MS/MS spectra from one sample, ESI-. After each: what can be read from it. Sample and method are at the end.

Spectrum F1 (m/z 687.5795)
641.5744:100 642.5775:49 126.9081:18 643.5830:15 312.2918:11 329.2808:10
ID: Reads as inorganic or metal-containing ion. (p = 0.80). It comes off at 10.6 min.

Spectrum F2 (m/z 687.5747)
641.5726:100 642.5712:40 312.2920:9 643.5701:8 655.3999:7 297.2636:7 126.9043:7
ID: Reads as inorganic or metal-containing ion. (p = 0.80). It comes off at 11.0 min.

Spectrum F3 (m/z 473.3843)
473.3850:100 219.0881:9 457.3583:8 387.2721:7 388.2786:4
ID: Composition C27H53O6-; not identified further. A better scan would help confirm this. It comes off at 10.7 min.

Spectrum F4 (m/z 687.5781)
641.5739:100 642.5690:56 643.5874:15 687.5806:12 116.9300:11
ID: Reads as inorganic or metal-containing ion. (p = 0.80). It comes off at 10.7 min.

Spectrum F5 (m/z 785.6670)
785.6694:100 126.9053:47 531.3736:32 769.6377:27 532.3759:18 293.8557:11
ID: Best ion formula, uncertain: C50H89O6-. A better scan would help confirm this. It comes off at 10.6 min.

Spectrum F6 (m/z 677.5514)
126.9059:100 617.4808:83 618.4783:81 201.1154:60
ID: Reads as inorganic or metal-containing ion. A better scan would help confirm this. (p = 0.78). It comes off at 10.9 min.

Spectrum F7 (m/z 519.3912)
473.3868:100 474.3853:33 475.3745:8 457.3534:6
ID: Best ion formula, uncertain: C28H55O8-. (p = 0.72). It comes off at 10.6 min.
Fragment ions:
m/z 473.3868 C27H53O6- loss of CH2O2
m/z 457.3534 C26H49O6- loss of C2H6O2

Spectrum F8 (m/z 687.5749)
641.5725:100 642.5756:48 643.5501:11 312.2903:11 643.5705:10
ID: Reads as inorganic or metal-containing ion. (p = 0.80). It comes off at 11.0 min.

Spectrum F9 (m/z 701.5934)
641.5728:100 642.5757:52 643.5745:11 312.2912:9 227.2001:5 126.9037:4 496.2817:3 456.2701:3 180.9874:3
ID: Best ion formula, uncertain: C41H81O8-. This ion alone may not settle the call. (p = 0.56). It comes off at 10.8 min.
Fragment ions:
m/z 641.5728 C39H77O6- loss of C2H4O2

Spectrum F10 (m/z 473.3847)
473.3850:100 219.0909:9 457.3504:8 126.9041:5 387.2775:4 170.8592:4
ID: Best ion formula, uncertain: C27H53O6-. A better scan would help confirm this. It comes off at 10.6 min.

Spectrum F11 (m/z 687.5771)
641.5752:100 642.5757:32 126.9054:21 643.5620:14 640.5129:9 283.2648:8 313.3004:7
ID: Reads as inorganic or metal-containing ion. (p = 0.80). It comes off at 10.9 min.

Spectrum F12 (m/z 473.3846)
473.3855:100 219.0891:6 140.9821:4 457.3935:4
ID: Composition C27H53O6-; not identified further. A better scan would help confirm this. It comes off at 10.6 min.

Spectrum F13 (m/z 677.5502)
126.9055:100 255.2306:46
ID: Reads as inorganic or metal-containing ion. A better scan would help confirm this. (p = 0.78). It comes off at 10.9 min.

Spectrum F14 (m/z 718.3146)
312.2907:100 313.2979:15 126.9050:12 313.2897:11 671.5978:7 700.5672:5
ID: Ranked ion formulas (unconfirmed): C29H52NO19- (67% of fragment height); C42H44N3O8- (67% of fragment height). It comes off at 10.8 min.

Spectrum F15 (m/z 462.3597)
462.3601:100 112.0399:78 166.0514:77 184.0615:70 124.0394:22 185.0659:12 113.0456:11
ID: Best ion formula, uncertain: C28H48NO4-. (p = 0.57). It comes off at 10.9 min.
Fragment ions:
m/z 462.3601 precursor
m/z 184.0615 C8H10NO4-
m/z 166.0514 C8H8NO3-
m/z 112.0399 C5H6NO2-

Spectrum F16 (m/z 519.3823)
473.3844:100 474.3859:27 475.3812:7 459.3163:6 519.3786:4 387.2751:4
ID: Ranked ion formulas (unconfirmed): C28H56O6P- (78% of fragment height). Top candidate: [M-H]- of C28H57O6P. It comes off at 10.8 min.

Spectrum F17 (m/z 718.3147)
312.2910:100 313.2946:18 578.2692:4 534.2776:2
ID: Ranked ion formulas (unconfirmed): C40H46F2N3O5S- (96% of fragment height). It comes off at 10.9 min.

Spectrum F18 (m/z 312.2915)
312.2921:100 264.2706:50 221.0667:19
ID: Best ion formula, uncertain: C19H38NO2-. (p = 0.85). It comes off at 10.9 min.
Fragment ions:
m/z 312.2921 precursor
m/z 264.2706 C18H34N- loss of CH4O2

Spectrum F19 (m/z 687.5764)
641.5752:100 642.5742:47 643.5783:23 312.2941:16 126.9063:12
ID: Reads as inorganic or metal-containing ion. (p = 0.80). It comes off at 10.7 min.

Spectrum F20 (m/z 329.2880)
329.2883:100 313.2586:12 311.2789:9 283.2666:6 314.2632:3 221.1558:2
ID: Best ion formula, uncertain: C19H38NO3-. The selected precursor is its M+1 isotope peak. It comes off at 10.6 min.

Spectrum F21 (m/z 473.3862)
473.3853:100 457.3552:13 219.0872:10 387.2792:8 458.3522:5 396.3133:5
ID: Composition C27H53O6-; not identified further. A better scan would help confirm this. (p = 0.92). It comes off at 10.7 min.
Fragment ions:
m/z 473.3853 precursor
m/z 457.3552 C26H49O6- loss of CH4
m/z 219.0872 C9H15O6-

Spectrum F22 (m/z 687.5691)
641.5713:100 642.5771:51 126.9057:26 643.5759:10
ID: Reads as inorganic or metal-containing ion. (p = 0.80). It comes off at 10.7 min.

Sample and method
Species: Asparagopsis taxiformis
Acquired on: Bruker timsTOF
Preparation in this study: Freeze-dried biomass extracted with DCM:MeOH 2:1, fractionated by VLC (B', D', F', H', I'); Kinetex C18 reversed phase, water/acetonitrile with formic acid gradient, timsTOF Pro 2, negative ESI, DDA.
Time: Fall
Material: gametophyte thalli
Sampling year: 2022
Run details: chromatography: Reversed phase; Phenomenex Kinetex C18 (50 x 2.1mm,1.7um); site: Bat galim
Project: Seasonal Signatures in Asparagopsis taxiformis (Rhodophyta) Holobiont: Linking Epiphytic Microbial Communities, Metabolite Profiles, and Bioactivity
